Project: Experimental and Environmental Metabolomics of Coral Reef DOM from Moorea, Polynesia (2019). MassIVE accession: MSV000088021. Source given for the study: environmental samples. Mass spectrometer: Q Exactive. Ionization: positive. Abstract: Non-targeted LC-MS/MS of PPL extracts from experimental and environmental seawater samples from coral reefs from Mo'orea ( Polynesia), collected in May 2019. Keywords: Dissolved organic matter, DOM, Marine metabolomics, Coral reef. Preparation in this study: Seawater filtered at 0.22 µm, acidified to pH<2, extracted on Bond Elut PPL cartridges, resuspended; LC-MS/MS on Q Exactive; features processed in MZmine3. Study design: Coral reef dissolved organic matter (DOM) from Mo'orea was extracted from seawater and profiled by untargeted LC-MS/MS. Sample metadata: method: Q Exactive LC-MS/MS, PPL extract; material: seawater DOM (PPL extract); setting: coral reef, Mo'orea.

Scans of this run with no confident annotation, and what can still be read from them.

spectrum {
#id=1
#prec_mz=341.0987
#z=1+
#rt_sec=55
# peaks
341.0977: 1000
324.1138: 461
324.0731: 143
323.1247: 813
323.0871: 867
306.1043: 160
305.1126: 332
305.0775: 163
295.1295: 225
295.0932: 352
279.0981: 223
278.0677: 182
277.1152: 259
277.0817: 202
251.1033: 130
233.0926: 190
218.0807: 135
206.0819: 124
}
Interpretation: Losses from the precursor: NH3 to 324.0731, 2 H2O to 305.0775, CH2O2 to 295.0932, CH2O2 + H2O to 277.0817.

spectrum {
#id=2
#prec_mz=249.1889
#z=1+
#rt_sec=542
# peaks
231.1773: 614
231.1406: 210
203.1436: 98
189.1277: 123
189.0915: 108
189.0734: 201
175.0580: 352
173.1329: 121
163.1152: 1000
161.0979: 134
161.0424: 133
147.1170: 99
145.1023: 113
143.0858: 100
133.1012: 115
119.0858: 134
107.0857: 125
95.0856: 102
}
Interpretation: Not annotated.

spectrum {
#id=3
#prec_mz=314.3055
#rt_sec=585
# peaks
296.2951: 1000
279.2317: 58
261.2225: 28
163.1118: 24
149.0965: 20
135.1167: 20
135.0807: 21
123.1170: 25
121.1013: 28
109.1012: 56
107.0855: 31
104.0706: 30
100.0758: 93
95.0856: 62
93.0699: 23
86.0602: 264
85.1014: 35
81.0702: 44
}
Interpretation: A weak lead: SPB 19:1;O2, C19H39NO2, [M+H]+. (p = 0.57).
Peak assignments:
- m/z 81.0702 C6H9+
- m/z 86.0602 C4H8NO+
- m/z 95.0856 C7H11+
- m/z 100.0758 C5H10NO+
- m/z 109.1012 C8H13+
- m/z 296.2951 C19H38NO+ (H2O lost)

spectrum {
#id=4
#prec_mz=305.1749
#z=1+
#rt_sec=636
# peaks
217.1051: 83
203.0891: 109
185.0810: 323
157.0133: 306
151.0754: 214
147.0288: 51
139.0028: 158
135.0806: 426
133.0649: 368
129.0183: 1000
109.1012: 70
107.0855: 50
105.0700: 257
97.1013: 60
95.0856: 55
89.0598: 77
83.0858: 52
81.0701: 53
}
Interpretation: Best ion formula, uncertain: C18H25O4+. (p = 0.81).
Peak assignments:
- m/z 81.0701 C6H9+
- m/z 83.0858 C6H11+
- m/z 95.0856 C7H11+
- m/z 97.1013 C7H13+
- m/z 105.0700 C8H9+
- m/z 107.0855 C8H11+
- m/z 109.1012 C8H13+
- m/z 129.0183 C5H5O4+
- m/z 133.0649 C9H9O+
- m/z 135.0806 C9H11O+
- m/z 151.0754 C9H11O2+
- m/z 185.0810 C9H13O4+

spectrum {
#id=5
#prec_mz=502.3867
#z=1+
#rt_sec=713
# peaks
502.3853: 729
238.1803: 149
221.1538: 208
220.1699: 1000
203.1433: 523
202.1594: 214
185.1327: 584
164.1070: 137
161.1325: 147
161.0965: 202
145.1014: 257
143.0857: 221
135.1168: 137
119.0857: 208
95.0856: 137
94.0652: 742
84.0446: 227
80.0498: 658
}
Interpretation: Ion C29H53NNaO4+, likely [M+Na]+ of C29H53NO4; structure open. This ion alone may not settle the call. (p = 0.80).
Peak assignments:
- m/z 80.0498 C5H6N+
- m/z 84.0446 C4H6NO+
- m/z 94.0652 C6H8N+
- m/z 95.0856 C7H11+
- m/z 119.0857 C9H11+
- m/z 135.1168 C10H15+
- m/z 143.0857 C11H11+
- m/z 145.1014 C11H13+
- m/z 161.0965 C11H13O+
- m/z 161.1325 C12H17+
- m/z 164.1070 C10H14NO+
- m/z 185.1327 C14H17+
- m/z 202.1594 C14H20N+
- m/z 203.1433 C14H19O+
- m/z 220.1699 C14H22NO+
- m/z 221.1538 C14H21O2+
- m/z 238.1803 C14H24NO2+
- m/z 502.3853 C29H53NNaO4+ (precursor)
